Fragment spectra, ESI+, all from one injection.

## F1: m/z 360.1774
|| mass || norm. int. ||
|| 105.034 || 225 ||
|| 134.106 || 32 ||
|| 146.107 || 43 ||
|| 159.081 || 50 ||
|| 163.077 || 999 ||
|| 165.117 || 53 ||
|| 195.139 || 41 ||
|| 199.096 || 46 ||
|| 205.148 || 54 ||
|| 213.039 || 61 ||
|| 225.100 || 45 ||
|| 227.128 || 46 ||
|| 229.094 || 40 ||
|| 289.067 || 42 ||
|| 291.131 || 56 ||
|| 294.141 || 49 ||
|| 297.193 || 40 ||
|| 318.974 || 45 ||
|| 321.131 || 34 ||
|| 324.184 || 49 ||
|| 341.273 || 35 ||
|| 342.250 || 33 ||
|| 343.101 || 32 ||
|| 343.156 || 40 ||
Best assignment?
Peaks explained: 163.077 C10H11O2+, 159.081 C11H11O+, 105.034 C7H5O+. Ion formula probably C20H26NO5+. RT 4.7 min.

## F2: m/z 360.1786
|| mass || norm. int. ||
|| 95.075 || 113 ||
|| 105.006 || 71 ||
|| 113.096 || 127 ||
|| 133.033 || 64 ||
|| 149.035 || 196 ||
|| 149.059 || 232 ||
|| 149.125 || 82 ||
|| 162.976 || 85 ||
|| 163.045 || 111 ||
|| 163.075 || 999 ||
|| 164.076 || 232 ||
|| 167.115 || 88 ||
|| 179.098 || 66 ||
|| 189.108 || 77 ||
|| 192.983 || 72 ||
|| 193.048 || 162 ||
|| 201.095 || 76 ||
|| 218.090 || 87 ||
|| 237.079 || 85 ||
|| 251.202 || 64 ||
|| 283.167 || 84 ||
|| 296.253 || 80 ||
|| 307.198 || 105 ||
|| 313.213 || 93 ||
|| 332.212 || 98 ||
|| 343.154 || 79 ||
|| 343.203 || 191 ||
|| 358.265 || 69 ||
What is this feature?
Ion formula probably C20H26NO5+. RT 4.6 min.

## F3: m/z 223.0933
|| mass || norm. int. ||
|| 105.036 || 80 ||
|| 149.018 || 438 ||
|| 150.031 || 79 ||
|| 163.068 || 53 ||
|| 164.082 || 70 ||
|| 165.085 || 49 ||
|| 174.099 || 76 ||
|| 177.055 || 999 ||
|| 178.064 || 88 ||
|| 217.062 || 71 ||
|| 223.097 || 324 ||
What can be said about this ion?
[M+H]+ of C12H14O4; best candidate, uncertain: Diethyl phthalate, CCOC(=O)c1ccccc1C(=O)OCC. A better scan would help confirm this. RT 4.7 min.
Possible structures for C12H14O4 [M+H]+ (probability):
- Diethyl phthalate, CCOC(=O)c1ccccc1C(=O)OCC: 0.69
- 3,3-diethoxy-2-benzofuran-1-one, CCOC1(OCC)OC(=O)c2ccccc21: 0.05
- none of these: 0.26

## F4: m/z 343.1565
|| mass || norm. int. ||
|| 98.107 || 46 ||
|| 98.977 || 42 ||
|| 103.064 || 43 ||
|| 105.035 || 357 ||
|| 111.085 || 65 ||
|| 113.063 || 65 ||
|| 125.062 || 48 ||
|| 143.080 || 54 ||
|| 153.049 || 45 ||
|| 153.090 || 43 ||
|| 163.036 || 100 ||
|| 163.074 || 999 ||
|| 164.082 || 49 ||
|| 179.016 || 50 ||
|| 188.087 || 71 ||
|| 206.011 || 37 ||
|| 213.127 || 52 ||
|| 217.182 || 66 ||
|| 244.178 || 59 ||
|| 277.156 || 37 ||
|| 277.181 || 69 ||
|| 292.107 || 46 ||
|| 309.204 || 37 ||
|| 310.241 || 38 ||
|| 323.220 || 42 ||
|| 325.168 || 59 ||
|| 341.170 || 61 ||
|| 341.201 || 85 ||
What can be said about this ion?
Likely Di(propylene glycol) dibenzoate, CC(COCC(C)OC(=O)c1ccccc1)OC(=O)c1ccccc1 or a close isomer (C20H22O5, [M+H]+). A better scan would help confirm this. RT 4.7 min.
Possible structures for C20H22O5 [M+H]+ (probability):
- Di(propylene glycol) dibenzoate, CC(COCC(C)OC(=O)c1ccccc1)OC(=O)c1ccccc1: 0.38
- 2-(2-benzoyloxypropoxy)propyl benzoate, CC(COC(=O)c1ccccc1)OCC(C)OC(=O)c1ccccc1: 0.10
- 3-(3-benzoyloxypropoxy)propyl benzoate, O=C(OCCCOCCCOC(=O)c1ccccc1)c1ccccc1: 0.04
- none of these: 0.48

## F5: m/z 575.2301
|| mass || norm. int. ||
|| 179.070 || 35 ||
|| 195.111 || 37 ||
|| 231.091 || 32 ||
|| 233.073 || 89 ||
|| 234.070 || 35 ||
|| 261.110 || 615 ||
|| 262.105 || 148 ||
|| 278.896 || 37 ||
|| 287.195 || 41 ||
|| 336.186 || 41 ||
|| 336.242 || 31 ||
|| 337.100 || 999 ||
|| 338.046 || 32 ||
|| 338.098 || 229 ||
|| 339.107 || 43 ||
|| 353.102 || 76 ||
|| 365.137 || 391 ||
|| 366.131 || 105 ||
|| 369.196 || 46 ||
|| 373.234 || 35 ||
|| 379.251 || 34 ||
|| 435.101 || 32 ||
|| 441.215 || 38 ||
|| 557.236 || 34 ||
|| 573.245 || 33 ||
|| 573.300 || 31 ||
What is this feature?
C31H36NaO9+; most likely C31H36O9 as [M+Na]+. No structure assigned. A better scan would help confirm this. RT 4.7 min.

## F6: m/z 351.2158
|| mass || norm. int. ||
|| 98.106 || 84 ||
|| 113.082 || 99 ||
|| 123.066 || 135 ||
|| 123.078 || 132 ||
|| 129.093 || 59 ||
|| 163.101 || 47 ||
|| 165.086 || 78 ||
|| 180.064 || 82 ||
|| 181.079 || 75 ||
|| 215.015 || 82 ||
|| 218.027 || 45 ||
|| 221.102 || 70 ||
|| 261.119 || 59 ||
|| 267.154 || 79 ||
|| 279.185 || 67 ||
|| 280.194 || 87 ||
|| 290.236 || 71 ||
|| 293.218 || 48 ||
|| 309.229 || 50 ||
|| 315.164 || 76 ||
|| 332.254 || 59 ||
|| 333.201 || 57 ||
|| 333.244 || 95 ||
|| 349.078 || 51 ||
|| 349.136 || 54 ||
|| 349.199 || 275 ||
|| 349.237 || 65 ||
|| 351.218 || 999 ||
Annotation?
Ion formula probably C18H32NaO5+. Another ion of the same compound would help confirm this. RT 4.5 min.

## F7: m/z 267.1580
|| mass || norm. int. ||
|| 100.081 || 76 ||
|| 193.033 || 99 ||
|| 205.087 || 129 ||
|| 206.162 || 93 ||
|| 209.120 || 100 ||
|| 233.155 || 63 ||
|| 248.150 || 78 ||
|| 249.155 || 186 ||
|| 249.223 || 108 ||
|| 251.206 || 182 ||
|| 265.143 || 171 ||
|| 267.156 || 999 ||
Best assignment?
Ion formula probably C15H23O4+. A better scan would help confirm this. RT 4.6 min.

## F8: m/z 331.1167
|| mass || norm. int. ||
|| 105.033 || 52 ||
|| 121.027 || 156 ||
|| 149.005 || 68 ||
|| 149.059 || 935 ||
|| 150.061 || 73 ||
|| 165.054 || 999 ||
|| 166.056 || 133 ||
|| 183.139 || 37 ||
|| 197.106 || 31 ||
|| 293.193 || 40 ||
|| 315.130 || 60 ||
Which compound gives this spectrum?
C18H19O6+; most likely C18H18O6 as [M+H]+. No structure assigned. Class: Benzene and substituted derivatives. A better scan would help confirm this. RT 4.6 min.
Possible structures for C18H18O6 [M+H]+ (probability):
- O=C(OCCOCCOC(=O)c1ccc(O)cc1)c1ccccc1 (in silico): 0.07
- O=C(OCCOCCOC(=O)c1ccccc1O)c1ccccc1 (in silico): 0.04
- none of these: 0.89

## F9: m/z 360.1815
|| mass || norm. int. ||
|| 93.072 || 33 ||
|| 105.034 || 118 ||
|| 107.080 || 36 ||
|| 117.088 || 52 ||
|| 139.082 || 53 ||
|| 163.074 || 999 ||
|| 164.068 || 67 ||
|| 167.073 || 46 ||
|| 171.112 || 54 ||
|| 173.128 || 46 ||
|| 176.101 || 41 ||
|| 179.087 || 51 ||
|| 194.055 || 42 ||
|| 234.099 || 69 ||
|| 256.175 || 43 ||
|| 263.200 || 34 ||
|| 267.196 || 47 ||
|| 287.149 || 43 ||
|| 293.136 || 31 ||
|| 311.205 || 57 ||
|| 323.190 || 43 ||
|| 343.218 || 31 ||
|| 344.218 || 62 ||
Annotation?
[M+NH4]+ of C20H22O5; best candidate, uncertain: Di(propylene glycol) dibenzoate, CC(COCC(C)OC(=O)c1ccccc1)OC(=O)c1ccccc1. Class: Benzene and substituted derivatives. A better scan would help confirm this. RT 4.7 min.
Possible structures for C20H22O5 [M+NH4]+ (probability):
- Di(propylene glycol) dibenzoate, CC(COCC(C)OC(=O)c1ccccc1)OC(=O)c1ccccc1: 0.56
- 2-(2-benzoyloxypropoxy)propyl benzoate, CC(COC(=O)c1ccccc1)OCC(C)OC(=O)c1ccccc1: 0.10
- 2-(1-benzoyloxypropan-2-yloxy)propyl benzoate, CC(COC(=O)c1ccccc1)OC(C)COC(=O)c1ccccc1: 0.05
- 3-(3-benzoyloxypropoxy)propyl benzoate, O=C(OCCCOCCCOC(=O)c1ccccc1)c1ccccc1: 0.04
- none of these: 0.25

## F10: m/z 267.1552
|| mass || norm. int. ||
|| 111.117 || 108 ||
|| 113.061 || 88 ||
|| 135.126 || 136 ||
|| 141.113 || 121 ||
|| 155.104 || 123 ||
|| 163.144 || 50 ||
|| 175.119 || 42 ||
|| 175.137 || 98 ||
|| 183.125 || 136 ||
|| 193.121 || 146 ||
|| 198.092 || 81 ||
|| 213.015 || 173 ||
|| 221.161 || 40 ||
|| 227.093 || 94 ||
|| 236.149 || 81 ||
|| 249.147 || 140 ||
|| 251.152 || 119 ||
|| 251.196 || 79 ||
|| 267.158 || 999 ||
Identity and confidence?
Neutral losses: H2O to 249.147. Ion formula probably C15H23O4+. A better scan would help confirm this. RT 4.6 min.

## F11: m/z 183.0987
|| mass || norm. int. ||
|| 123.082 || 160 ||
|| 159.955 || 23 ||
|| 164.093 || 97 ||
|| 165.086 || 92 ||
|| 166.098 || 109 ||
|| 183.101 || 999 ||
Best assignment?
C10H15O3+; most likely C10H14O3 as [M+H]+. No structure assigned. A better scan would help confirm this. RT 4.5 min.

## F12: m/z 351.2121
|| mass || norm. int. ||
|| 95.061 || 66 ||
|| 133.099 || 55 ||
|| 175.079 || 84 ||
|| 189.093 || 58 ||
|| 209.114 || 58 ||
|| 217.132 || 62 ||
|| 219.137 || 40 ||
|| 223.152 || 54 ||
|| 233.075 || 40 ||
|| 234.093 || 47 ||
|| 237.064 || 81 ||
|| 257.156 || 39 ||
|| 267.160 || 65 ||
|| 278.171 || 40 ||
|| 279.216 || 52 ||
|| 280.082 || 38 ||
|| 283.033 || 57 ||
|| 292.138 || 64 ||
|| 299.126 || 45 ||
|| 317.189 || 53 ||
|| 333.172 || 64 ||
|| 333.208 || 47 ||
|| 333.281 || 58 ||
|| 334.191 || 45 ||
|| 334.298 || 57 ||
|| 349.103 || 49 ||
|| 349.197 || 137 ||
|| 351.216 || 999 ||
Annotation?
Ion formula probably C18H32NaO5+. Another ion of the same compound would help confirm this. RT 4.5 min.

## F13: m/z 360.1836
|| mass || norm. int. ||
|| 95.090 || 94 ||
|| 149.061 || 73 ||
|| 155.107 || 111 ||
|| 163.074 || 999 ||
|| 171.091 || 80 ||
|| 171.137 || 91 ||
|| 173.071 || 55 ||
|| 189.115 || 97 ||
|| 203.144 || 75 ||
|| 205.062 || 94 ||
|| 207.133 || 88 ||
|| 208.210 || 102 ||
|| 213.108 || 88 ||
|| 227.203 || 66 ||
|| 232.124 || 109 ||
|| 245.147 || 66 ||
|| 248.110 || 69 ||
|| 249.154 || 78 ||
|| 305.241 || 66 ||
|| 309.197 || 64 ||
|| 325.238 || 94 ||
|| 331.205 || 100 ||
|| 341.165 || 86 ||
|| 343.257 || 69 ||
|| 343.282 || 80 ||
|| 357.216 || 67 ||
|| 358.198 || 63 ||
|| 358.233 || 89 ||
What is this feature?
Ion formula probably C20H26NO5+. A better scan would help confirm this. RT 4.6 min.

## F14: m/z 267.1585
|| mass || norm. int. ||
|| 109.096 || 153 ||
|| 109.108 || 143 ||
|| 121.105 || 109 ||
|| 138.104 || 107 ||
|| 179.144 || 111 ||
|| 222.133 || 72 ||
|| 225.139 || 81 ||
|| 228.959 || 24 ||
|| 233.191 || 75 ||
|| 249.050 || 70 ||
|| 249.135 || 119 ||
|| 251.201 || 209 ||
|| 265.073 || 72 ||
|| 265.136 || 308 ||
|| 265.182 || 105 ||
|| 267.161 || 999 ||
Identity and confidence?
Ion formula probably C15H23O4+. A better scan would help confirm this. RT 4.7 min.

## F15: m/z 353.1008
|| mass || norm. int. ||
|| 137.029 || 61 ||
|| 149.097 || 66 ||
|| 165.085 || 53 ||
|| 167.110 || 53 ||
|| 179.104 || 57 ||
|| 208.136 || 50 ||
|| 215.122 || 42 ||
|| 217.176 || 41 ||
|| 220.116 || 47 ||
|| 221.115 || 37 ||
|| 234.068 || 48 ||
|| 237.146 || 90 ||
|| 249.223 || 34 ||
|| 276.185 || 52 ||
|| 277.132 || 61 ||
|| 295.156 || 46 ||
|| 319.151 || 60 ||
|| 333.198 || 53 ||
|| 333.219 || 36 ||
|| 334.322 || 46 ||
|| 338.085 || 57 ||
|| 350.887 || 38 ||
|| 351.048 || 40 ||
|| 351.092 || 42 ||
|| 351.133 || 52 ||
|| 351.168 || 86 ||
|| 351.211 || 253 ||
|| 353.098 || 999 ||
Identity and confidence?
Ion formula probably C18H18NaO6+. Another ion of the same compound would help confirm this. RT 4.7 min.

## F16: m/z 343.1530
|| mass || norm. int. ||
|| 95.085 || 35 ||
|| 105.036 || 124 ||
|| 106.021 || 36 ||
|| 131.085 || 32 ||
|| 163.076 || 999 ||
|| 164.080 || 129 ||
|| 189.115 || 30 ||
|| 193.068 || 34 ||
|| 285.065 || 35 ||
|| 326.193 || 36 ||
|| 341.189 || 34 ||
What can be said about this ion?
Likely Di(propylene glycol) dibenzoate, CC(COCC(C)OC(=O)c1ccccc1)OC(=O)c1ccccc1 or a close isomer (C20H22O5, [M+H]+). A better scan would help confirm this. RT 4.8 min.
Possible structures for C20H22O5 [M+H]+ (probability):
- Di(propylene glycol) dibenzoate, CC(COCC(C)OC(=O)c1ccccc1)OC(=O)c1ccccc1: 0.38
- 2-(2-benzoyloxypropoxy)propyl benzoate, CC(COC(=O)c1ccccc1)OCC(C)OC(=O)c1ccccc1: 0.10
- 3-(3-benzoyloxypropoxy)propyl benzoate, O=C(OCCCOCCCOC(=O)c1ccccc1)c1ccccc1: 0.04
- none of these: 0.48

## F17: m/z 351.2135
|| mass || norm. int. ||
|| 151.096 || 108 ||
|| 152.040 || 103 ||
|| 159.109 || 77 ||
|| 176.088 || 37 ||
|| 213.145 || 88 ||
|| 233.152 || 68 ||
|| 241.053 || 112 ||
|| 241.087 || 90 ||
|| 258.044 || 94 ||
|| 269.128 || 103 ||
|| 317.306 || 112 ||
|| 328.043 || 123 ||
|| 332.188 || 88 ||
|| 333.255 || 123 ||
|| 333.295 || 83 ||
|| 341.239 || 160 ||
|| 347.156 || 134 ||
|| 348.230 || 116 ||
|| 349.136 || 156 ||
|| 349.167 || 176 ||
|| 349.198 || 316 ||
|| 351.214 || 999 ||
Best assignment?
Ion formula probably C18H32NaO5+. Another ion of the same compound would help confirm this. RT 4.6 min.

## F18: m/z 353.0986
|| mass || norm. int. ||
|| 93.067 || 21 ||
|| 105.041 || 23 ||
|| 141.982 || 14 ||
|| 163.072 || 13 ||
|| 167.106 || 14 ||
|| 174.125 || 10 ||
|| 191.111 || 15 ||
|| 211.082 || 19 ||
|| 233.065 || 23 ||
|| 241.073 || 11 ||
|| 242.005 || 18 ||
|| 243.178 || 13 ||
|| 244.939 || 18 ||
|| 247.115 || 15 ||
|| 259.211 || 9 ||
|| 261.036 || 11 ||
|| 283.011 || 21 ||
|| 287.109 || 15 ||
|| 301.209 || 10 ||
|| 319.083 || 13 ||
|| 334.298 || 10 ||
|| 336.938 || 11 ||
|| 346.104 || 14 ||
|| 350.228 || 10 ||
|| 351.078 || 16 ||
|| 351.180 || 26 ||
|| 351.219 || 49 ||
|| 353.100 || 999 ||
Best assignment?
The ion is C18H18NaO6+. Another ion of the same compound would help confirm this. RT 4.7 min.

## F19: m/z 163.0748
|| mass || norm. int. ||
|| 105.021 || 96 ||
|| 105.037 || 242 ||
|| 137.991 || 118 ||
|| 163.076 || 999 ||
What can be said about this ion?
Ion formula probably C10H11O2+. RT 4.6 min.

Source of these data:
Source given for the study: environmental samples
MS platform: maXis
Method: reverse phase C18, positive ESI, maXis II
Material: soil swab near human cadaver
Setting: temperate forest facility
Treatment: cadaver decomposition
Data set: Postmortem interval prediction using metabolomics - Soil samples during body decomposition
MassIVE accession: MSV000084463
